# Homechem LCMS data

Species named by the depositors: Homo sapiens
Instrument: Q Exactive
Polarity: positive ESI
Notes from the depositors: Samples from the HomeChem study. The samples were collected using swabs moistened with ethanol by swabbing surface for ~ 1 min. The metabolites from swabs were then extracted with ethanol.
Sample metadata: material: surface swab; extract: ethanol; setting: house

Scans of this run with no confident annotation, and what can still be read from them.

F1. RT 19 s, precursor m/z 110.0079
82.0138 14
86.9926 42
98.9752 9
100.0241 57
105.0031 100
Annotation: Likely magnesium adduct ion: MgC3H4NO2+. Estimated probability 0.96.

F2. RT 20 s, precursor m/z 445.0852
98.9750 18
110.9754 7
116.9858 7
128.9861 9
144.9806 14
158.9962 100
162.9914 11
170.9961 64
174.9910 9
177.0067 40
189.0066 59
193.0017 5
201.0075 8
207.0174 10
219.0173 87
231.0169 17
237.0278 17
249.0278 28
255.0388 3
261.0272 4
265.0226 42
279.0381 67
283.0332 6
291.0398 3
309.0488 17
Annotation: Neutral losses: C6H12O6 to 265.0226. Candidate ion formulas, none certain: C11H27O14P2+, score 0.12.

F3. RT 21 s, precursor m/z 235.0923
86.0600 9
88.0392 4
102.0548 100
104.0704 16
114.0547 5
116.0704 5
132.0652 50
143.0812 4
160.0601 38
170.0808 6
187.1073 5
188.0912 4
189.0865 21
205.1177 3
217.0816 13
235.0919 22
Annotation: Tentatively Ethylenediaminetriacetic acid, O=C(O)CNCCN(CC(=O)O)CC(=O)O (C8H14N2O6, [M+H]+). Likely class: Carboxylic acids and derivatives. Estimated probability 0.69.
Possible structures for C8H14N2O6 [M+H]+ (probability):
Ethylenediaminetriacetic acid, O=C(O)CNCCN(CC(=O)O)CC(=O)O 0.69
other 0.31
Fragment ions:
235.0919: C8H15N2O6+ (precursor)
217.0816: C8H13N2O5+
189.0865: C7H13N2O4+
160.0601: C6H10NO4+
132.0652: C5H10NO3+
116.0704: C5H10NO2+
114.0547: C5H8NO2+
104.0704: C4H10NO2+
102.0548: C4H8NO2+
88.0392: C3H6NO2+
86.0600: C4H8NO+

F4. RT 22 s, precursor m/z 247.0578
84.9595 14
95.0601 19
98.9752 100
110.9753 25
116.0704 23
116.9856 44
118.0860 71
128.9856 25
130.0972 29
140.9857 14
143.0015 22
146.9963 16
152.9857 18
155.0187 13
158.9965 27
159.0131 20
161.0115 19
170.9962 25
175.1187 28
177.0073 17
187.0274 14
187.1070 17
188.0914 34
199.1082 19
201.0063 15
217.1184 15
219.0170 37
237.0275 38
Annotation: Fragments with one fitting formula: 130.0972 C5H12N3O+, 118.0860 C5H12NO2+, 116.0704 C5H10NO2+, 95.0601 C5H7N2+.

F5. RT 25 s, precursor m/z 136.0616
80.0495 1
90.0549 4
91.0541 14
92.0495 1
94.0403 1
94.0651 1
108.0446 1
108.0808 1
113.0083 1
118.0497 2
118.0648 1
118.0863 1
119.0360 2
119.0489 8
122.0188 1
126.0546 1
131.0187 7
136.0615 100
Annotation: Composition C5H6N5+; not identified further.

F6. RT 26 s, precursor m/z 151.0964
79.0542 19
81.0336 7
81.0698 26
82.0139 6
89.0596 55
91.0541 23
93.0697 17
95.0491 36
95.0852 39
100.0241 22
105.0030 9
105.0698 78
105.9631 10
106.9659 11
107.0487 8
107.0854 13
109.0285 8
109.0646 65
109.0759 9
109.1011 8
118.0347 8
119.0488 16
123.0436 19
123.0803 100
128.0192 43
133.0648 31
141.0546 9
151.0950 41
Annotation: Tentative composition C6H15O4+.

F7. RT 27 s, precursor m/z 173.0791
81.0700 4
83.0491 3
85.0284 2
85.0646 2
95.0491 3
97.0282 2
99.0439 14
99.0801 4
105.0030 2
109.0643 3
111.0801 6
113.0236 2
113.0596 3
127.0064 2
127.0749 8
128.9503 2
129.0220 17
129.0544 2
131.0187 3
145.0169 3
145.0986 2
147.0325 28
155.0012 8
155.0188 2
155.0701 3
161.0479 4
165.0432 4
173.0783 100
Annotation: Tentative composition C6H14NaO4+. This ion alone may not settle the call.

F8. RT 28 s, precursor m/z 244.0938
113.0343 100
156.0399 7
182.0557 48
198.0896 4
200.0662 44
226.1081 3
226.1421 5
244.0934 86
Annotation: Composition C9H19KNO4+; not identified further. This ion alone may not settle the call. Much of the strong signal is not assigned to this ion.

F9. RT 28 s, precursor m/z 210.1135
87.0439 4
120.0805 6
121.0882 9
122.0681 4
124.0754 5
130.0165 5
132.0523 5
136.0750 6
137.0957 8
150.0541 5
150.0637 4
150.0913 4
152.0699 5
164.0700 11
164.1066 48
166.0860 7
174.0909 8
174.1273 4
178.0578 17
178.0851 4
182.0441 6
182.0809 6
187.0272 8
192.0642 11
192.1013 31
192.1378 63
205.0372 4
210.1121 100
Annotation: Composition C11H16NO3+; not identified further. Estimated probability 0.92.
Fragment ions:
210.1121: C11H16NO3+ (precursor)
192.1013: C11H14NO2+
182.0809: C9H12NO3+
178.0851: C10H12NO2+
174.0909: C11H12NO+
166.0860: C9H12NO2+
164.1066: C10H14NO+
164.0700: C9H10NO2+
152.0699: C8H10NO2+
150.0913: C9H12NO+
150.0541: C8H8NO2+
137.0957: C9H13O+
136.0750: C8H10NO+
124.0754: C7H10NO+
120.0805: C8H10N+
87.0439: C4H7O2+

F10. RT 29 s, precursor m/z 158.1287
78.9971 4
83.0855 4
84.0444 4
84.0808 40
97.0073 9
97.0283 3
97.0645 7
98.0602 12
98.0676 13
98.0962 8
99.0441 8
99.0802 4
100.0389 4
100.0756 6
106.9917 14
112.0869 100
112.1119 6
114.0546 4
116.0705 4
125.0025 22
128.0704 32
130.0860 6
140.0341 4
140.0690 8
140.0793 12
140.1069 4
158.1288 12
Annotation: Tentative composition C7H16N3O+. Estimated probability 0.81.
Fragment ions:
158.1288: C7H16N3O+ (precursor)
112.0869: C5H10N3+
100.0756: C5H10NO+
99.0802: C6H11O+
98.0962: C6H12N+
98.0602: C5H8NO+
97.0645: C6H9O+
84.0808: C5H10N+
84.0444: C4H6NO+

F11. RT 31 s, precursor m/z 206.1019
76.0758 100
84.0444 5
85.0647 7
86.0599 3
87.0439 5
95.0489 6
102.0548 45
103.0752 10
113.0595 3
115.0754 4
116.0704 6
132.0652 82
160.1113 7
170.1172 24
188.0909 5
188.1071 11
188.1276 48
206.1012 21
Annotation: Ion C8H16NO5+, likely [M+H]+ of C8H15NO5; structure open. Estimated probability 0.75.
Fragment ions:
206.1012: C8H16NO5+ (precursor)
188.0909: C8H14NO4+
132.0652: C5H10NO3+
116.0704: C5H10NO2+
103.0752: C5H11O2+
102.0548: C4H8NO2+
95.0489: C6H7O+
87.0439: C4H7O2+
85.0647: C5H9O+
84.0444: C4H6NO+
76.0758: C3H10NO+

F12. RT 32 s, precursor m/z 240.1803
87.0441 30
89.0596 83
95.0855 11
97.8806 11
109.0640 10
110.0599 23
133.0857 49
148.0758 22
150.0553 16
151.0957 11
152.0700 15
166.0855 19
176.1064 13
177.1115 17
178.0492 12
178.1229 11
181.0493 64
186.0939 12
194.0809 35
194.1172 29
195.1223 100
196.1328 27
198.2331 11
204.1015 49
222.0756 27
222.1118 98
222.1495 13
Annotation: Composition C10H26NO5+; not identified further. This scan alone may not settle the call.

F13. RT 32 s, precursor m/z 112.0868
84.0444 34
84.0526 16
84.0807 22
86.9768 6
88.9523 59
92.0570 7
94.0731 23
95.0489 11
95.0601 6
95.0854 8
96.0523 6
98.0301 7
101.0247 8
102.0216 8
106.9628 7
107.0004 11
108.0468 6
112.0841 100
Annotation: Ion C5H10N3+, likely [M+H]+ of C5H9N3; structure open.

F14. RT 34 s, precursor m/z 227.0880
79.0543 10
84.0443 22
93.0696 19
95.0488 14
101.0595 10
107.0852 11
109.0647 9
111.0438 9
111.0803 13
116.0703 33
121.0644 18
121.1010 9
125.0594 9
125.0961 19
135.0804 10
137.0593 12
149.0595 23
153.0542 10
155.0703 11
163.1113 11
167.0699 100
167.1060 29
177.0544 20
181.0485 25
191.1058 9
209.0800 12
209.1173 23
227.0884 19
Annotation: Tentative composition C9H16NaO5+. Estimated probability 0.56.
Fragment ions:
227.0884: C9H16NaO5+ (precursor)
167.0699: C9H11O3+
155.0703: C8H11O3+
153.0542: C8H9O3+
149.0595: C9H9O2+
137.0593: C8H9O2+
125.0594: C7H9O2+
121.0644: C8H9O+
111.0803: C7H11O+
111.0438: C6H7O2+
109.0647: C7H9O+
107.0852: C8H11+
101.0595: C5H9O2+
95.0488: C6H7O+
93.0696: C7H9+
79.0543: C6H7+

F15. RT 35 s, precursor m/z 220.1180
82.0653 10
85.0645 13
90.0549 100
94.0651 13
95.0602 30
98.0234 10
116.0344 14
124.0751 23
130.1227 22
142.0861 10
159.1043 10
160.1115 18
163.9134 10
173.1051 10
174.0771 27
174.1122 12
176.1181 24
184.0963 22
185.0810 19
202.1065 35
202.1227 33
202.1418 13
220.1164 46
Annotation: [M+H]+ of C9H17NO5, probably pantothenic acid, CC(C)(CO)C(O)C(=O)NCCC(=O)O. Estimated probability 0.85.
Possible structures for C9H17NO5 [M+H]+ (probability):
pantothenic acid, CC(C)(CO)C(O)C(=O)NCCC(=O)O 0.85
other 0.15
Fragment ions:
220.1164: C9H18NO5+ (precursor)
202.1065: C9H16NO4+
185.0810: C9H13O4+
184.0963: C9H14NO3+
174.1122: C8H16NO3+
142.0861: C7H12NO2+
130.1227: C7H16NO+
124.0751: C7H10NO+
116.0344: C4H6NO3+ (*C(=O)NCCC(=O)O)
98.0234: C4H4NO2+
94.0651: C6H8N+
90.0549: C3H8NO2+
85.0645: C5H9O+
82.0653: C5H8N+

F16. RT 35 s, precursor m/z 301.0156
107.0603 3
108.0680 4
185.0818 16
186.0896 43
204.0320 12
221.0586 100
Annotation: Neutral losses: SO3 to 221.0586. Candidate ion formulas, none certain: C10H10ClN4O3S+, score 0.28.

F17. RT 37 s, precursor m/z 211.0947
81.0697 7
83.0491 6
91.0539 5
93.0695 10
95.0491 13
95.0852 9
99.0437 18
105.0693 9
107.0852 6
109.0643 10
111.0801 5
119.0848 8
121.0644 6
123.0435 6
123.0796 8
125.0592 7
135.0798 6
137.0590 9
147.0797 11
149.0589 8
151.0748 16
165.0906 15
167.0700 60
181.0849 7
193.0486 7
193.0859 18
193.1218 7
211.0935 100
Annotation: Tentative composition C9H16NaO4+. This scan alone may not settle the call. Estimated probability 0.86.
Fragment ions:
211.0935: C9H16NaO4+ (precursor)
151.0748: C9H11O2+
137.0590: C8H9O2+
125.0592: C7H9O2+
123.0435: C7H7O2+
121.0644: C8H9O+
119.0848: C9H11+
111.0801: C7H11O+
109.0643: C7H9O+
107.0852: C8H11+
105.0693: C8H9+
99.0437: C5H7O2+
95.0852: C7H11+
95.0491: C6H7O+
93.0695: C7H9+
91.0539: C7H7+
83.0491: C5H7O+
81.0697: C6H9+

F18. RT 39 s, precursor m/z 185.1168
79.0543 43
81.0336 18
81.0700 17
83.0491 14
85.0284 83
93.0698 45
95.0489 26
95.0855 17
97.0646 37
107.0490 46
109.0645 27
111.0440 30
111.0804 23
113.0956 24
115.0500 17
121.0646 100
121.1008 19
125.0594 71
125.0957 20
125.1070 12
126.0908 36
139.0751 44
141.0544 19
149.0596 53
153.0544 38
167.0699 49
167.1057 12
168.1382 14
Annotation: Ion C10H17O3+, likely [M+H]+ of C10H16O3; structure open. Estimated probability 0.80.
Fragment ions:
167.1057: C10H15O2+
141.0544: C7H9O3+
139.0751: C8H11O2+
125.0594: C7H9O2+
121.0646: C8H9O+
113.0956: C7H13O+
111.0804: C7H11O+
111.0440: C6H7O2+
109.0645: C7H9O+
107.0490: C7H7O+
97.0646: C6H9O+
95.0855: C7H11+
95.0489: C6H7O+
93.0698: C7H9+
85.0284: C4H5O2+
83.0491: C5H7O+
81.0700: C6H9+
81.0336: C5H5O+
79.0543: C6H7+

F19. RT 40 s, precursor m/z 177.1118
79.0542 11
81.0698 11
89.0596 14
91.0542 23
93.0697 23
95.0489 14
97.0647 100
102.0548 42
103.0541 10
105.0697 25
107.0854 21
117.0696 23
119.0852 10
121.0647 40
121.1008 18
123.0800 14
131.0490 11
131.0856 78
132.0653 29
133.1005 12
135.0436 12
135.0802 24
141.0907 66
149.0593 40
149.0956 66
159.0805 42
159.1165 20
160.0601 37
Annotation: Ion C8H17O4+, likely [M+H]+ of C8H16O4; structure open.
